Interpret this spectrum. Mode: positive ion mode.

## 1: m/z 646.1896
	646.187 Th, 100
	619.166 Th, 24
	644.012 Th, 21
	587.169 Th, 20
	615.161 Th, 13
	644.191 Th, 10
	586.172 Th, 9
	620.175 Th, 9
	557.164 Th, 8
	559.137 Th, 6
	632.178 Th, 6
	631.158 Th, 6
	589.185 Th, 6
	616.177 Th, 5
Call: Precursor loses CH2O to 616.177, C2H4O2 to 586.172. No formula scored well. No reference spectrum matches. Retention time: 5.5 min.

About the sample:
Organism or sample type: Mus musculus
MS platform: impact
Preparation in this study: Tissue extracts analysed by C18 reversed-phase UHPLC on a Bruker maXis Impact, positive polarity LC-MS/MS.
Sample: material: vagina; method: C18 RP-UHPLC positive maXis Impact
